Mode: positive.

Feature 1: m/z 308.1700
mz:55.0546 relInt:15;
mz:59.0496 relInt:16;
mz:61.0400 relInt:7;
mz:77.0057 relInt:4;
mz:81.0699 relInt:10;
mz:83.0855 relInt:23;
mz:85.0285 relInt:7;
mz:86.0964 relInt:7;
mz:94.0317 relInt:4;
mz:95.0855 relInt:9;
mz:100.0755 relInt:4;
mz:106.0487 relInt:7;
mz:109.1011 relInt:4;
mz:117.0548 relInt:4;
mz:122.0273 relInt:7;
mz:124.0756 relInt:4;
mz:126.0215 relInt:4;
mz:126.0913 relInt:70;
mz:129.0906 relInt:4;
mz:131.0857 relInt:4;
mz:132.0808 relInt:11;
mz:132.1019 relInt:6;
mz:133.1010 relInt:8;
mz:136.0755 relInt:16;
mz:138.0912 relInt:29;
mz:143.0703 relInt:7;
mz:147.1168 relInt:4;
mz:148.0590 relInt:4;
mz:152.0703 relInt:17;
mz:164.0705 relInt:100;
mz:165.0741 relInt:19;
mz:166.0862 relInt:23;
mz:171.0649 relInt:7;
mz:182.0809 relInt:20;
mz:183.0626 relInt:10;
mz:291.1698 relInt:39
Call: Ion formula probably C14H22N5O3+. The call may need more than this one scan. RT = 185 s.
Peak assignments: 55.0546 C4H7+ | 59.0496 C3H7O+ | 81.0699 C6H9+ | 83.0855 C6H11+ | 85.0285 C4H5O2+ | 86.0964 C5H12N+ | 95.0855 C7H11+ | 100.0755 C5H10NO+ | 117.0548 C5H9O3+ | 124.0756 C7H10NO+ | 126.0913 C7H12NO+ | 129.0906 C7H13O2+ | 132.0808 C9H10N+ | 132.1019 C6H14NO2+ | 133.1010 C10H13+ | 136.0755 C8H10NO+ | 138.0912 C8H12NO+ | 143.0703 C7H11O3+ | 152.0703 C8H10NO2+ | 164.0705 C9H10NO2+ | 166.0862 C9H12NO2+ | 182.0809 C9H12NO3+ | 291.1698 C14H21N5O2+•

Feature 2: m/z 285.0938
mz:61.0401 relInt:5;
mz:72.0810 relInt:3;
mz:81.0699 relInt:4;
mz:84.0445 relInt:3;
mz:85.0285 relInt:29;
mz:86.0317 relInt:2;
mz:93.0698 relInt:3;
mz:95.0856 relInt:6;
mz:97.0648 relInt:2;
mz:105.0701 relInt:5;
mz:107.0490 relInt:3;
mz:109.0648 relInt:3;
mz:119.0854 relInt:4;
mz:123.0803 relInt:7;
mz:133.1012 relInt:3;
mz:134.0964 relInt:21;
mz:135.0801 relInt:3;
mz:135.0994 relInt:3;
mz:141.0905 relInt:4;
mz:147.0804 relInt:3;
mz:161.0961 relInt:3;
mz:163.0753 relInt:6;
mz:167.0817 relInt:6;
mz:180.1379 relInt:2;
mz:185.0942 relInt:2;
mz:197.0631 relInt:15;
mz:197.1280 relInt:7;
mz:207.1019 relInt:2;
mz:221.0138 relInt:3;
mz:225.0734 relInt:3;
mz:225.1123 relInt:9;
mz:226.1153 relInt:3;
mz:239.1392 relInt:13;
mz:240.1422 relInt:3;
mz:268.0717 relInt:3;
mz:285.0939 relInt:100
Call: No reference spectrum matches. No confident formula. Fragments with one fitting formula: 134.0964 C9H12N+, 133.1012 C10H13+, 123.0803 C8H11O+, 119.0854 C9H11+, 109.0648 C7H9O+, 107.0490 C7H7O+, 105.0701 C8H9+, 97.0648 C6H9O+, 95.0856 C7H11+, 93.0698 C7H9+, 85.0285 C4H5O2+, 84.0445 C4H6NO+, 81.0699 C6H9+, 72.0810 C4H10N+. RT = 185 s

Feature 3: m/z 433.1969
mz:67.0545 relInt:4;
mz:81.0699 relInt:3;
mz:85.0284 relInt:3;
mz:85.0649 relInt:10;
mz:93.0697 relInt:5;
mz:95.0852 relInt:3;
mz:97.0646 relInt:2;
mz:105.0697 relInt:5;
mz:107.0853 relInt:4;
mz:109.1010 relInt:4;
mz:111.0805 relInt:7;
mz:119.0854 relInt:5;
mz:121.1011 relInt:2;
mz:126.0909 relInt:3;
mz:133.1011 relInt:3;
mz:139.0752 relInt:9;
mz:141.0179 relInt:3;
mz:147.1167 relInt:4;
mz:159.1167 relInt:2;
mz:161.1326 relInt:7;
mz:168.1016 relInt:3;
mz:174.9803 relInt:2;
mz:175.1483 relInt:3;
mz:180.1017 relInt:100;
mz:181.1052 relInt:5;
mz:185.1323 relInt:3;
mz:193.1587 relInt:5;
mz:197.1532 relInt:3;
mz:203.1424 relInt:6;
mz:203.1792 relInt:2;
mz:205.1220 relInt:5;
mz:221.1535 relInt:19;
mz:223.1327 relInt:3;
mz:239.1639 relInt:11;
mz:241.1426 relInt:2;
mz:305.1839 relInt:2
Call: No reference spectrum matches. Formula candidates: C22H29N2O7+ (96% of fragment height). Top candidate: [M+H]+ of C22H28N2O7. Assuming C22H29N2O7+: peaks explained: 239.1639 C14H23O3+, 221.1535 C14H21O2+, 205.1220 C13H17O2+, 203.1424 C14H19O+, 193.1587 C13H21O+, 180.1017 C10H14NO2+, 161.1326 C12H17+, 139.0752 C8H11O2+, 119.0854 C9H11+, 111.0805 C7H11O+, 107.0853 C8H11+, 105.0697 C8H9+, 93.0697 C7H9+, 85.0649 C5H9O+. RT = 208 s

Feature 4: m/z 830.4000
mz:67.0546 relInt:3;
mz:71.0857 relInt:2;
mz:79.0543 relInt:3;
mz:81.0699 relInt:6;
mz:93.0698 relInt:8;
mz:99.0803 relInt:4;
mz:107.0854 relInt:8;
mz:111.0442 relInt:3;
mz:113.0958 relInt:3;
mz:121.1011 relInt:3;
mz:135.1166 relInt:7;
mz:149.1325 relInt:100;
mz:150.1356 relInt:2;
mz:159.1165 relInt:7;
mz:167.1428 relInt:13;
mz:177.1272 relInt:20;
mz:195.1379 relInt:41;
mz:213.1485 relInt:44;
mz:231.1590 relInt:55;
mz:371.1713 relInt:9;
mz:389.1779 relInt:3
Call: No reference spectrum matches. No confident formula. Fragments with one fitting formula: 159.1165 C12H15+, 149.1325 C11H17+, 135.1166 C10H15+, 107.0854 C8H11+, 93.0698 C7H9+, 81.0699 C6H9+. RT = 200 s

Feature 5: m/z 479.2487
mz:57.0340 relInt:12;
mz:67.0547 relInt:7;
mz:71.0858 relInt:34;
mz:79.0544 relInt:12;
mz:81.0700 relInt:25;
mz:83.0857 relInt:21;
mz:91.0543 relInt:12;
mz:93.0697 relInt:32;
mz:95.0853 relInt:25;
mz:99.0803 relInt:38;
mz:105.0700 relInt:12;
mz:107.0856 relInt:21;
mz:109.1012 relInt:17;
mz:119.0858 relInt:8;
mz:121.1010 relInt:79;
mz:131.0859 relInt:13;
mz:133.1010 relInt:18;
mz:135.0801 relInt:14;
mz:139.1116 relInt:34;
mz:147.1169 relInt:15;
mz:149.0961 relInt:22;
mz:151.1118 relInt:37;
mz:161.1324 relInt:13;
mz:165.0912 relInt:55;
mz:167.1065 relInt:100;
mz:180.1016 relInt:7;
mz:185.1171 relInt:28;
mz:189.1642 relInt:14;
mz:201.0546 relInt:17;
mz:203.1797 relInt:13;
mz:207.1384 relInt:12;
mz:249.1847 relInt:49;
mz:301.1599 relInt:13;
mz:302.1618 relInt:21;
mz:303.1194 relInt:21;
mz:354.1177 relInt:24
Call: Likely formula C22H38O11 ([M+H]+, ion C22H39O11+). RT = 212 s.
Peak assignments: 57.0340 C3H5O+ | 67.0547 C5H7+ | 71.0858 C5H11+ | 79.0544 C6H7+ | 81.0700 C6H9+ | 83.0857 C6H11+ | 91.0543 C7H7+ | 93.0697 C7H9+ | 95.0853 C7H11+ | 99.0803 C6H11O+ | 105.0700 C8H9+ | 107.0856 C8H11+ | 109.1012 C8H13+ | 119.0858 C9H11+ | 121.1010 C9H13+ | 131.0859 C10H11+ | 133.1010 C10H13+ | 135.0801 C9H11O+ | 139.1116 C9H15O+ | 147.1169 C11H15+ | 149.0961 C10H13O+ | 151.1118 C10H15O+ | 161.1324 C12H17+ | 165.0912 C10H13O2+ | 167.1065 C10H15O2+ | 185.1171 C10H17O3+ | 189.1642 C14H21+ | 201.0546 C12H9O3+ | 203.1797 C15H23+ | 207.1384 C13H19O2+ | 249.1847 C16H25O2+

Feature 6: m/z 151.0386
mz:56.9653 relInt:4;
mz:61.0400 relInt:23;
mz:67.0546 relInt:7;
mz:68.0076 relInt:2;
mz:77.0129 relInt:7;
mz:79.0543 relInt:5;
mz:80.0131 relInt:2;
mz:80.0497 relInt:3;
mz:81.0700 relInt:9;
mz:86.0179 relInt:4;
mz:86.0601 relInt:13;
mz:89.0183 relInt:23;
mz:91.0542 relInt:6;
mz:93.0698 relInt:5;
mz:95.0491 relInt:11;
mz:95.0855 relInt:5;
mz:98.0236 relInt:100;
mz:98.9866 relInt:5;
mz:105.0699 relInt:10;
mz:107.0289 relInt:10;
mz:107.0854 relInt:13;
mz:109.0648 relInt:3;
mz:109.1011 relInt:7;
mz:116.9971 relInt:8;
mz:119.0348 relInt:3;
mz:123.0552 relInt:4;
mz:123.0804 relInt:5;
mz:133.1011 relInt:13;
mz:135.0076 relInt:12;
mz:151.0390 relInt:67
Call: Ion formula probably C8H7O3+. Much of the strong signal is not assigned to this ion. RT = 221 s

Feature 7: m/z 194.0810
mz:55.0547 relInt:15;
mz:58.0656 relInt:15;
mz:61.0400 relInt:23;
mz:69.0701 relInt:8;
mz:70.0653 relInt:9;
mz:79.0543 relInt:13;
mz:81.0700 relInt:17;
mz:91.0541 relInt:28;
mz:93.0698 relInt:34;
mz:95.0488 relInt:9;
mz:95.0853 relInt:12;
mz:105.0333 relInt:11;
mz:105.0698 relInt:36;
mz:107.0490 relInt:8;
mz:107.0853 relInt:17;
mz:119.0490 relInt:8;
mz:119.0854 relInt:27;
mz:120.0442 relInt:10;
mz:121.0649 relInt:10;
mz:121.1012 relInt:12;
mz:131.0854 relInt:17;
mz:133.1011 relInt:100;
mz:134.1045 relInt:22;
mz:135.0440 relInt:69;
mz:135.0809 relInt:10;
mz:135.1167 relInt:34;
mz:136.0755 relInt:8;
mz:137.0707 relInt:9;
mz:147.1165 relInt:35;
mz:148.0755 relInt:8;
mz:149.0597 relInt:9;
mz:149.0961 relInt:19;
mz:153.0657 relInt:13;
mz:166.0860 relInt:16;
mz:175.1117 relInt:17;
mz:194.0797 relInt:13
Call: Ion formula probably C10H12NO3+. RT = 191 s.
Peak assignments: 55.0547 C4H7+ | 58.0656 C3H8N+ | 69.0701 C5H9+ | 70.0653 C4H8N+ | 79.0543 C6H7+ | 81.0700 C6H9+ | 91.0541 C7H7+ | 93.0698 C7H9+ | 95.0488 C6H7O+ (C4H5NO2 lost) | 95.0853 C7H11+ (C3HNO3 lost) | 105.0333 C7H5O+ (C3H7NO2 lost) | 105.0698 C8H9+ (C2H3NO3 lost) | 107.0490 C7H7O+ (C3H5NO2 lost) | 107.0853 C8H11+ (C2HNO3 lost) | 119.0490 C8H7O+ (C2H5NO2 lost) | 119.0854 C9H11+ (CHNO3 lost) | 120.0442 C7H6NO+ (C3H6O2 lost) | 121.0649 C8H9O+ (C2H3NO2 lost) | 135.0440 C8H7O2+ (C2H5NO lost) | 135.0809 C9H11O+ (CHNO2 lost) | 136.0755 C8H10NO+ (C2H2O2 lost) | 148.0755 C9H10NO+ (CH2O2 lost) | 149.0597 C9H9O2+ (CH3NO lost) | 166.0860 C9H12NO2+ (CO lost) | 194.0797 C10H12NO3+ precursor

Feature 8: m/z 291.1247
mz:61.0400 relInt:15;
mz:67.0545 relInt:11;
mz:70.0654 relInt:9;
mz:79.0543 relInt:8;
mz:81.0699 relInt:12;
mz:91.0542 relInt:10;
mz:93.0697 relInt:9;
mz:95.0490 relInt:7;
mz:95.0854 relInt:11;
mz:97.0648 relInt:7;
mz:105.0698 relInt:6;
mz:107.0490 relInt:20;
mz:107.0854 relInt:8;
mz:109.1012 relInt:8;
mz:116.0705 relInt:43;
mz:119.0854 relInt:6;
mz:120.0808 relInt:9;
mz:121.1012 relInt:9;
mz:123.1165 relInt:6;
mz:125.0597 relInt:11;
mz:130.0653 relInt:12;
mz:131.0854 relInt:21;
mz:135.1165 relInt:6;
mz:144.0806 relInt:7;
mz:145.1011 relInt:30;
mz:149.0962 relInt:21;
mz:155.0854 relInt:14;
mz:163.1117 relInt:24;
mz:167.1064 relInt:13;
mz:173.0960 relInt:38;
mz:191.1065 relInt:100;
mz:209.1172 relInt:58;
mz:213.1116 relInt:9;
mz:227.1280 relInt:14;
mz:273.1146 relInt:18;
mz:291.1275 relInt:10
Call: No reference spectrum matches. No confident formula. Mass differences fit H2O to 273.1146. Fragments with one fitting formula: 163.1117 C11H15O+, 155.0854 C12H11+, 149.0962 C10H13O+, 145.1011 C11H13+, 144.0806 C10H10N+, 135.1165 C10H15+, 131.0854 C10H11+, 130.0653 C9H8N+, 125.0597 C7H9O2+, 123.1165 C9H15+, 121.1012 C9H13+, 120.0808 C8H10N+, 119.0854 C9H11+, 109.1012 C8H13+, 107.0854 C8H11+, 107.0490 C7H7O+, 105.0698 C8H9+, 97.0648 C6H9O+, 95.0854 C7H11+, 95.0490 C6H7O+, 93.0697 C7H9+, 91.0542 C7H7+, 81.0699 C6H9+, 79.0543 C6H7+, 70.0654 C4H8N+, 67.0545 C5H7+. RT = 182 s

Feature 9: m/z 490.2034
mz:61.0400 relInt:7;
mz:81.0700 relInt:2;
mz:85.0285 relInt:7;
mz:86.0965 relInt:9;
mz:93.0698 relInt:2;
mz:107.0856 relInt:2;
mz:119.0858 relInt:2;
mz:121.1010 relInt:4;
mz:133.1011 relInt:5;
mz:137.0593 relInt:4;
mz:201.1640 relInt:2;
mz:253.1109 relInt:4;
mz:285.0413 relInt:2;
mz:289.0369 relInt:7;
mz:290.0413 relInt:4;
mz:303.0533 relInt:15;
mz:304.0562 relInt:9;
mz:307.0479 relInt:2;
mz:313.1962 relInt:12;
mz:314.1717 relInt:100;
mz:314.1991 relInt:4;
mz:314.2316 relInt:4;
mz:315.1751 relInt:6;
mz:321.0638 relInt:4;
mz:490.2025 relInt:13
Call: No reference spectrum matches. No confident formula. Mass differences fit C6H8O6 to 314.1717. Fragments with one fitting formula: 86.0965 C5H12N+, 85.0285 C4H5O2+. RT = 221 s

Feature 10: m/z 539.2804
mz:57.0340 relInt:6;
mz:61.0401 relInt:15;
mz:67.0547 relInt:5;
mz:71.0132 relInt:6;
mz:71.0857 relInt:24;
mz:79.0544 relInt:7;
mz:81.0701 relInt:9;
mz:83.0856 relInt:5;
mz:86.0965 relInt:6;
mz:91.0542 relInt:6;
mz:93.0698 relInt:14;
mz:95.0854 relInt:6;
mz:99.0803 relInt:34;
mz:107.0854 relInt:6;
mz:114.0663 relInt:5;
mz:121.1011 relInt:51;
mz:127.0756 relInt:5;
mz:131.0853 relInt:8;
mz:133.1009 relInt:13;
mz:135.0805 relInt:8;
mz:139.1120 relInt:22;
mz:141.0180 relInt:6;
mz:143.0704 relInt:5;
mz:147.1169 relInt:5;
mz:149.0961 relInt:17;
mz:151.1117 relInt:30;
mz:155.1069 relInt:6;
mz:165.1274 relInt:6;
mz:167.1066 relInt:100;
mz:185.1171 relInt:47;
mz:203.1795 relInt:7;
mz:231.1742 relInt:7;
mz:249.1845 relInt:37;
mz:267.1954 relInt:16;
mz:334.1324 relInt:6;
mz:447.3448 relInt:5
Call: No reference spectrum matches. Formula candidates: C23H43N2O12+ (100% of fragment height). Fragments with one fitting formula: 165.1274 C11H17O+, 155.1069 C9H15O2+, 151.1117 C10H15O+, 149.0961 C10H13O+, 139.1120 C9H15O+, 135.0805 C9H11O+, 133.1009 C10H13+, 131.0853 C10H11+, 121.1011 C9H13+, 107.0854 C8H11+, 99.0803 C6H11O+, 95.0854 C7H11+, 93.0698 C7H9+, 91.0542 C7H7+, 86.0965 C5H12N+, 81.0701 C6H9+, 79.0544 C6H7+, 71.0857 C5H11+, 71.0132 C3H3O2+, 67.0547 C5H7+, 57.0340 C3H5O+. RT = 212 s

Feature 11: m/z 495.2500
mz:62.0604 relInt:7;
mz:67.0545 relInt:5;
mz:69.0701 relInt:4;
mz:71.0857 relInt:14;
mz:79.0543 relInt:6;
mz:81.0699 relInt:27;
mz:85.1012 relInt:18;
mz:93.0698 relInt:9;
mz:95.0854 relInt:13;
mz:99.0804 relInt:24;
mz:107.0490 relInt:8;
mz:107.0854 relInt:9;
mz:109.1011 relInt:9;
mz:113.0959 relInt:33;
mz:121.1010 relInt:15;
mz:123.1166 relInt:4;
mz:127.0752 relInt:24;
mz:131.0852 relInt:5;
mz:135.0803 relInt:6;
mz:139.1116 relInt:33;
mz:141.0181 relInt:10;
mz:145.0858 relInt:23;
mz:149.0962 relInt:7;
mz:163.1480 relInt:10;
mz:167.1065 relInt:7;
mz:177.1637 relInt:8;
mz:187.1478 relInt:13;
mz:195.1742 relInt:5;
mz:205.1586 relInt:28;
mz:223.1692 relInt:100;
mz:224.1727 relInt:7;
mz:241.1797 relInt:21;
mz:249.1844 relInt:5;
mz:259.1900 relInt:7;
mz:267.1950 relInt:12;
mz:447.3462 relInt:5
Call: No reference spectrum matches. Formula candidates: C26H40O7P+ (100% of fragment height). Fragments with one fitting formula: 163.1480 C12H19+, 149.0962 C10H13O+, 145.0858 C7H13O3+, 139.1116 C9H15O+, 135.0803 C9H11O+, 127.0752 C7H11O2+, 121.1010 C9H13+, 113.0959 C7H13O+, 109.1011 C8H13+, 107.0854 C8H11+, 107.0490 C7H7O+, 99.0804 C6H11O+, 95.0854 C7H11+, 93.0698 C7H9+, 85.1012 C6H13+, 81.0699 C6H9+, 79.0543 C6H7+, 71.0857 C5H11+, 62.0604 C2H8NO+. RT = 225 s

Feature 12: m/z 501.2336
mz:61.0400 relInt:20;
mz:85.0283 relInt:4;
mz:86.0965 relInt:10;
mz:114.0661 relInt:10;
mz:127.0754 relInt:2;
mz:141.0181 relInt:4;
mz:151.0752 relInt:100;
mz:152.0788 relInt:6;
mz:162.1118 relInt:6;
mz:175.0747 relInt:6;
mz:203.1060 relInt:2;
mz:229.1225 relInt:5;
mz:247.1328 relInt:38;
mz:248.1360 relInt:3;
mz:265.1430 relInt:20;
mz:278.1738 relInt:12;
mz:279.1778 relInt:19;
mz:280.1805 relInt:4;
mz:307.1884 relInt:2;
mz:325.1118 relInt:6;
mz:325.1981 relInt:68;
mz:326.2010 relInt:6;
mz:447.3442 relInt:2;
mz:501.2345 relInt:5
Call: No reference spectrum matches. Formula candidates: C25H33N4O7+ (93% of fragment height). Fragments with one fitting formula: 114.0661 C4H8N3O+, 86.0965 C5H12N+. RT = 213 s

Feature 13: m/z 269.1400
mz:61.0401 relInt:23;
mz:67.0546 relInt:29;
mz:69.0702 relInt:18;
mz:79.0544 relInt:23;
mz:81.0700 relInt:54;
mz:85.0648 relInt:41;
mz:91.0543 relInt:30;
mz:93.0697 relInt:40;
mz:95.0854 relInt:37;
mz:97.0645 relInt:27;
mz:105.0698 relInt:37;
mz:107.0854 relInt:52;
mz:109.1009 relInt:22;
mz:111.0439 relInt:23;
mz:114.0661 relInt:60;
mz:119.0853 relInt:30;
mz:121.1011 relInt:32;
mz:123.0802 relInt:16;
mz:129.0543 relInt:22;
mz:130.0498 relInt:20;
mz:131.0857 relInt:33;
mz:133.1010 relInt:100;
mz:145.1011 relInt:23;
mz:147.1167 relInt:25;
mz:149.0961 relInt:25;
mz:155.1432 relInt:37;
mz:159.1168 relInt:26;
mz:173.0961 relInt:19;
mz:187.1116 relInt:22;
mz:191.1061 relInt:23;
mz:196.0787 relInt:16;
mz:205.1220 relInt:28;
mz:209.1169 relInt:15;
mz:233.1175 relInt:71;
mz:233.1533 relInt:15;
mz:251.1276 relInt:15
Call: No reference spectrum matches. No confident formula. Fragments with one fitting formula: 159.1168 C12H15+, 155.1432 C10H19O+, 149.0961 C10H13O+, 147.1167 C11H15+, 145.1011 C11H13+, 133.1010 C10H13+, 131.0857 C10H11+, 121.1011 C9H13+, 119.0853 C9H11+, 111.0439 C6H7O2+, 109.1009 C8H13+, 107.0854 C8H11+, 105.0698 C8H9+, 95.0854 C7H11+, 93.0697 C7H9+, 91.0543 C7H7+, 85.0648 C5H9O+, 81.0700 C6H9+, 79.0544 C6H7+, 69.0702 C5H9+, 67.0546 C5H7+. RT = 227 s

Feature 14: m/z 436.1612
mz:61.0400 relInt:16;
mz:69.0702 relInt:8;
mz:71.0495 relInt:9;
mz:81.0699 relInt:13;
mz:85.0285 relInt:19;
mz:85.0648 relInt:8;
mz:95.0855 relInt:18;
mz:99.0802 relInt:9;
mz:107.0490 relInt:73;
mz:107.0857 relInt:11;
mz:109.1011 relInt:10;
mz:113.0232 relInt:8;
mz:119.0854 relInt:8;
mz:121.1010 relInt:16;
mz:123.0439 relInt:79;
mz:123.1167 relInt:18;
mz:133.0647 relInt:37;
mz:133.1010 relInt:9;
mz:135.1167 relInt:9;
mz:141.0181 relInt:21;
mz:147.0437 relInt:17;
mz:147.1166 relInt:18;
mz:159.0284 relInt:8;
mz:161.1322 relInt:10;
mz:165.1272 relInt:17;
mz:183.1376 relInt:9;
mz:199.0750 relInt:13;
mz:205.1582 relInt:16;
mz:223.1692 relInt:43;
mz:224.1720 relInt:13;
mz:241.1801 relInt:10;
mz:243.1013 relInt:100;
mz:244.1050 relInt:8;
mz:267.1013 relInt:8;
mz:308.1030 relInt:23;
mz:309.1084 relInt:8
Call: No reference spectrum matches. Formula candidates: C21H26NO9+ (92% of fragment height). Fragments with one fitting formula: 161.1322 C12H17+, 147.1166 C11H15+, 135.1167 C10H15+, 133.1010 C10H13+, 123.1167 C9H15+, 121.1010 C9H13+, 119.0854 C9H11+, 113.0232 C5H5O3+, 109.1011 C8H13+, 107.0857 C8H11+, 107.0490 C7H7O+, 95.0855 C7H11+, 85.0648 C5H9O+, 85.0285 C4H5O2+, 81.0699 C6H9+, 71.0495 C4H7O+, 69.0702 C5H9+. RT = 201 s

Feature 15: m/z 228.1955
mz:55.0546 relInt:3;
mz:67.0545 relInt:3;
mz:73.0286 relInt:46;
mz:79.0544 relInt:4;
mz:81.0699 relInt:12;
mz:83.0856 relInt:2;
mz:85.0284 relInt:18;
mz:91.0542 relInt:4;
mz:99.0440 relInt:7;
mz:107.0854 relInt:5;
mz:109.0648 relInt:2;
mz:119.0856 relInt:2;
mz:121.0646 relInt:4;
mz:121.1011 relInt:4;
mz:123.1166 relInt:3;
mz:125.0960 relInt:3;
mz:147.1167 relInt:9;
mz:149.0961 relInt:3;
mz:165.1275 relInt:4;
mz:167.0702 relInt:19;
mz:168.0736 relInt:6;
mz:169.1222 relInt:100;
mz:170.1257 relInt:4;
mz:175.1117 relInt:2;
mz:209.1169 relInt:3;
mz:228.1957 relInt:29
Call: Likely formula C13H26NO2 ([M]+, ion C13H26NO2+). RT = 202 s.
Peak assignments: 73.0286 C3H5O2+ | 81.0699 C6H9+ | 85.0284 C4H5O2+ | 91.0542 C7H7+ | 99.0440 C5H7O2+ | 107.0854 C8H11+ | 121.0646 C8H9O+ | 147.1167 C11H15+ (C2H11NO2 lost) | 165.1275 C11H17O+ (C2H9NO lost) | 169.1222 C10H17O2+ (C3H9N lost) | 228.1957 C13H26NO2+ precursor

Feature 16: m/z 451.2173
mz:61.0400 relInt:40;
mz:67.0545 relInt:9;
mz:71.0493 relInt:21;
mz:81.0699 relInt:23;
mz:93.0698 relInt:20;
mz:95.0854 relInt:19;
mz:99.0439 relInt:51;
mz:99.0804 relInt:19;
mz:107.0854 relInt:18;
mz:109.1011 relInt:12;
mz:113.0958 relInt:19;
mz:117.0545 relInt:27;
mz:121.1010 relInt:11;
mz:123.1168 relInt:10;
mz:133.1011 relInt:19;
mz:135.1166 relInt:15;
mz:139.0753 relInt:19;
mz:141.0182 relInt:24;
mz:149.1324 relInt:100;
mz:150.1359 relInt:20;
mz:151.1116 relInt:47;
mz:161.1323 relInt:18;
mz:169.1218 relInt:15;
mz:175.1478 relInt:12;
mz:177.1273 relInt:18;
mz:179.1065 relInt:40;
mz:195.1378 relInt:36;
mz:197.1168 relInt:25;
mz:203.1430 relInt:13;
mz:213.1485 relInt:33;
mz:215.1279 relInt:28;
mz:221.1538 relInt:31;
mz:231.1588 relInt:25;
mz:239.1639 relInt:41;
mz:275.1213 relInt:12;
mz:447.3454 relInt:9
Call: Ion formula probably C20H35O11+. Another ion of the same compound would help confirm this. RT = 197 s.
Peak assignments: 67.0545 C5H7+ | 71.0493 C4H7O+ | 81.0699 C6H9+ | 93.0698 C7H9+ | 95.0854 C7H11+ | 99.0439 C5H7O2+ | 99.0804 C6H11O+ | 107.0854 C8H11+ | 109.1011 C8H13+ | 113.0958 C7H13O+ | 117.0545 C5H9O3+ | 121.1010 C9H13+ | 123.1168 C9H15+ | 133.1011 C10H13+ | 135.1166 C10H15+ | 139.0753 C8H11O2+ | 141.0182 C6H5O4+ | 149.1324 C11H17+ | 151.1116 C10H15O+ | 161.1323 C12H17+ | 169.1218 C10H17O2+ | 175.1478 C13H19+ | 177.1273 C12H17O+ | 179.1065 C11H15O2+ | 195.1378 C12H19O2+ | 197.1168 C11H17O3+ | 203.1430 C14H19O+ | 213.1485 C12H21O3+ | 215.1279 C11H19O4+ | 221.1538 C14H21O2+ | 231.1588 C12H23O4+ | 239.1639 C14H23O3+

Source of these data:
Sample origin: Homo sapiens
Instrument: Q Exactive
Preparation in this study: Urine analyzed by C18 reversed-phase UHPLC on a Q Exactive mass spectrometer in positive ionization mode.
This injection: material: urine; method: C18 RP-UHPLC positive mode, Q Exactive; clinical group: healthy
Dataset: SEED Grants - - Urine
Keywords: GNPS, Urine, SEED Grants, Metabolomics
